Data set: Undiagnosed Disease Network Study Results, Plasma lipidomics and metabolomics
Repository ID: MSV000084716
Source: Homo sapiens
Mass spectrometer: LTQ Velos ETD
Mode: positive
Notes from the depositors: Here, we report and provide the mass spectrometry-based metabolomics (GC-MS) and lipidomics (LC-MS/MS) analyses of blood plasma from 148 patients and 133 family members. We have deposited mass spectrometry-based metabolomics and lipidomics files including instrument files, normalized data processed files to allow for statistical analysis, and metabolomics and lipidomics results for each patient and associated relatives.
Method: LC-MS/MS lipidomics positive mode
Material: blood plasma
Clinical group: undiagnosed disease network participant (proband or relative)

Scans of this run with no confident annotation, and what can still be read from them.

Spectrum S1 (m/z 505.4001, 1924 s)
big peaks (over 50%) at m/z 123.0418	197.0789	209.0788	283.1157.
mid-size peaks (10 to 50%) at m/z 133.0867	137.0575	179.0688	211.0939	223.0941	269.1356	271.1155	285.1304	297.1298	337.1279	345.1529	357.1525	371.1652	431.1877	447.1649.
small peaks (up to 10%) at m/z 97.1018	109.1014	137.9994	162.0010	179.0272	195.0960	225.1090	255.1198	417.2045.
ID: By mass alone: 109.1014 C8H13+, 97.1018 C7H13+.

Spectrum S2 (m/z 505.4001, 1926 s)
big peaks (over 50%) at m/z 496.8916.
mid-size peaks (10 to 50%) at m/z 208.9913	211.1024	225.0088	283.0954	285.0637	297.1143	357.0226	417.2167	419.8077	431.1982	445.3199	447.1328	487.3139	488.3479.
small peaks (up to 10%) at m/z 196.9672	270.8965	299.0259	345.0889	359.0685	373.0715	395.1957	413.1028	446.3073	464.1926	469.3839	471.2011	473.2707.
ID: Best ion formula, uncertain: C30H53N2O4+. This scan alone may not settle the call. Some main peaks are unassigned, so the spectrum may be mixed.

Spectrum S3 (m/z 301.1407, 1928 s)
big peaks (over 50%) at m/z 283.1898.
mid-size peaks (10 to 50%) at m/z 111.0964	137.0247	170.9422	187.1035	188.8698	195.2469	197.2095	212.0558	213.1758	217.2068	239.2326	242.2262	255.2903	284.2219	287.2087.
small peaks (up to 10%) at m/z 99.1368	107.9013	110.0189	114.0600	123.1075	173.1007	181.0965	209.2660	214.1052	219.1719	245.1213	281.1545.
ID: Best ion formula, uncertain: C16H22NaO4+. This scan alone may not settle the call. Some main peaks are unassigned, so the spectrum may be mixed.

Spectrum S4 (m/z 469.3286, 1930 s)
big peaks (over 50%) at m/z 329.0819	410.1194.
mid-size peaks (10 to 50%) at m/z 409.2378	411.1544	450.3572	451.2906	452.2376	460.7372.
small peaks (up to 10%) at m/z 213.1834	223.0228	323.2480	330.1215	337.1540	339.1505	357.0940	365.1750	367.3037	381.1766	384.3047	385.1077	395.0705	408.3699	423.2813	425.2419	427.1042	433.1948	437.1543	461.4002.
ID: Best ion formula, uncertain: C28H46NaO4+. Another ion of the same compound would help confirm this.

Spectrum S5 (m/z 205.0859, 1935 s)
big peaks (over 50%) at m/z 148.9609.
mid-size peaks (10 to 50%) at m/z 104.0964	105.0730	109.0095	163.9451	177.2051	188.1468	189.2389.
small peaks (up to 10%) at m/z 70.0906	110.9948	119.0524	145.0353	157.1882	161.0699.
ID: Reads as inorganic or metal-containing ion. This scan alone may not settle the call. Confidence 0.78.

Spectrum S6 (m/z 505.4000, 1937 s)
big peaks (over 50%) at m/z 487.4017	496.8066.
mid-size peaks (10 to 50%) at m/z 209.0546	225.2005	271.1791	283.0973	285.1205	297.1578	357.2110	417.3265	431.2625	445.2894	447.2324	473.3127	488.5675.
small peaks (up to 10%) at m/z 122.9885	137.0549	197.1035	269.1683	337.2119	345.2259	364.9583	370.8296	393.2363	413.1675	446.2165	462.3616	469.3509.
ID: Best ion formula, uncertain: C30H53N2O4+. This scan alone may not settle the call. Some main peaks are unassigned, so the spectrum may be mixed.

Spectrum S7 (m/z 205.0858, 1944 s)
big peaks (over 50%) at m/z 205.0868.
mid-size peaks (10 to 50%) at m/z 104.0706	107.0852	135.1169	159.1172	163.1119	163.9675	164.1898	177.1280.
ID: Ion formula C12H13O3+; adduct and structure open. This scan alone may not settle the call.

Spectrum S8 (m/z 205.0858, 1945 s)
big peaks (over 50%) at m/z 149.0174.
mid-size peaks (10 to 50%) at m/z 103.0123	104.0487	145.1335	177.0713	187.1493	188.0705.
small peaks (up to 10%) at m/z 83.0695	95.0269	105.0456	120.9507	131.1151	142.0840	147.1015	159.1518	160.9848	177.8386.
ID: Ion formula C12H13O3+; adduct and structure open. This scan alone may not settle the call. Some main peaks are unassigned, so the spectrum may be mixed.

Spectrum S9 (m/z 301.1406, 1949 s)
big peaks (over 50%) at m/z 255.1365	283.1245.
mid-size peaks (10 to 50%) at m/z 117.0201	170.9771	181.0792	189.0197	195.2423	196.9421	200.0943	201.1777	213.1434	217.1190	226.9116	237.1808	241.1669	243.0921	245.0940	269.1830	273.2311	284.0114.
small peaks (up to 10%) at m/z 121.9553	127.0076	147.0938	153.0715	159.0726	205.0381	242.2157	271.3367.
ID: Best ion formula, uncertain: C16H22NaO4+. This scan alone may not settle the call. Some main peaks are unassigned, so the spectrum may be mixed.

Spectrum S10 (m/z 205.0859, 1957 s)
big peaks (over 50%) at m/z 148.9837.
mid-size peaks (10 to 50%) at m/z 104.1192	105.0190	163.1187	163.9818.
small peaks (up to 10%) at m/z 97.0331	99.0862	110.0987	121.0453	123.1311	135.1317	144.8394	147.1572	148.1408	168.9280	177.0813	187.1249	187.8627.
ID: Best ion formula, uncertain: C12H13O3+. This scan alone may not settle the call. Some main peaks are unassigned, so the spectrum may be mixed.

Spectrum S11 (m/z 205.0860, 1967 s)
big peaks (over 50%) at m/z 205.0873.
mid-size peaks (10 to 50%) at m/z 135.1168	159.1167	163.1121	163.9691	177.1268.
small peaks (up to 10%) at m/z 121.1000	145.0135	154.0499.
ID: Best ion formula, uncertain: C12H13O3+. This scan alone may not settle the call.

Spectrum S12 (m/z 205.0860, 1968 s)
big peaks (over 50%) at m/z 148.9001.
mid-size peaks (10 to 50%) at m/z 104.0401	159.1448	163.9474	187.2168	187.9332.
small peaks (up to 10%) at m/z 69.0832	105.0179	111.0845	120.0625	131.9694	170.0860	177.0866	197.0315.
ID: Best ion formula, uncertain: C12H13O3+. This scan alone may not settle the call. Some main peaks are unassigned, so the spectrum may be mixed.

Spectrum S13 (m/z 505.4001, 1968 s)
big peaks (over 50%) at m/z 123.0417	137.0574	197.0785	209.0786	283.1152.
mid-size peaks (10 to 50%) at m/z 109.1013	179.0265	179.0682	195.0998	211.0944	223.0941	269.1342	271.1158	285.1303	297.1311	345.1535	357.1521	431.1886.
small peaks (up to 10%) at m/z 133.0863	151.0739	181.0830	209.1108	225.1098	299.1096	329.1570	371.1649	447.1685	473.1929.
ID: Best ion formula, uncertain: C30H53N2O4+. This scan alone may not settle the call. Some main peaks are unassigned, so the spectrum may be mixed.

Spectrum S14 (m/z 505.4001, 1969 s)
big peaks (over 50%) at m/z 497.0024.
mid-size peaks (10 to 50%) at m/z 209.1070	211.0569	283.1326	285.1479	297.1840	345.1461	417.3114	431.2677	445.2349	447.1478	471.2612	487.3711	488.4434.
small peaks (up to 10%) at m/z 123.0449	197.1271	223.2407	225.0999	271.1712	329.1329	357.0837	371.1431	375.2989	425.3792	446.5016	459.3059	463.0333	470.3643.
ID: Best ion formula, uncertain: C30H53N2O4+. This scan alone may not settle the call. Some main peaks are unassigned, so the spectrum may be mixed.

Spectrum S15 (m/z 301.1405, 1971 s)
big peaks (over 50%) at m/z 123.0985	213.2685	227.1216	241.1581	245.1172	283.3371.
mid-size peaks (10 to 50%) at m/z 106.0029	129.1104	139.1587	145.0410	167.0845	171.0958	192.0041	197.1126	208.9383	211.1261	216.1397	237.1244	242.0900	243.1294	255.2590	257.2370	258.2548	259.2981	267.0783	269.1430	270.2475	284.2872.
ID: Best ion formula, uncertain: C16H22NaO4+. This scan alone may not settle the call. Some main peaks are unassigned, so the spectrum may be mixed.

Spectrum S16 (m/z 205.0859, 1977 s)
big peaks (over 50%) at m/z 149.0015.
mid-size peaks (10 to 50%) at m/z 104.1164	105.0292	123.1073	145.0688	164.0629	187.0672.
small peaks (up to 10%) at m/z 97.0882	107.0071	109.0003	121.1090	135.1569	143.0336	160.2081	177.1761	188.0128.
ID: Ion formula C12H13O3+; adduct and structure open. This scan alone may not settle the call. Some main peaks are unassigned, so the spectrum may be mixed.

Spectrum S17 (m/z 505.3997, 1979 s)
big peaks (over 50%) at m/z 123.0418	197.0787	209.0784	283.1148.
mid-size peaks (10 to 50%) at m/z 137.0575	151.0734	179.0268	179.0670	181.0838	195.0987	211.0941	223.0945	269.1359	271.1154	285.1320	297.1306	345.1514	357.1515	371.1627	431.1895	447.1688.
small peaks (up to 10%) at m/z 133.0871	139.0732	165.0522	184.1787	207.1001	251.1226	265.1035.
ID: Best ion formula, uncertain: C30H53N2O4+. This scan alone may not settle the call. Some main peaks are unassigned, so the spectrum may be mixed.

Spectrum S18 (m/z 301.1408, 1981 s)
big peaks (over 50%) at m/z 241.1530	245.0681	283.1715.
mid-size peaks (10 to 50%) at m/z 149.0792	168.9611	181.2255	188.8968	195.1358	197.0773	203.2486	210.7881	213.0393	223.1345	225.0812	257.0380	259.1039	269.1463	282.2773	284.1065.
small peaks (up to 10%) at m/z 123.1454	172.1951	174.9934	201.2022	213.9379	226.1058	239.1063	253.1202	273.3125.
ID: Best ion formula, uncertain: C16H22NaO4+. This scan alone may not settle the call. Some main peaks are unassigned, so the spectrum may be mixed.

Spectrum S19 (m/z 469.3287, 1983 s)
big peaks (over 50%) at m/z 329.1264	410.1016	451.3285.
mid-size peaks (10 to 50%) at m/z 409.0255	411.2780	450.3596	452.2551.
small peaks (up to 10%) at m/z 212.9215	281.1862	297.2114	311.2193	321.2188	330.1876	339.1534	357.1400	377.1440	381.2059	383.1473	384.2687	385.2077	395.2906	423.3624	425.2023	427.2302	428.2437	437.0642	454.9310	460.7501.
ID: Best ion formula, uncertain: C28H46NaO4+. Another ion of the same compound would help confirm this.
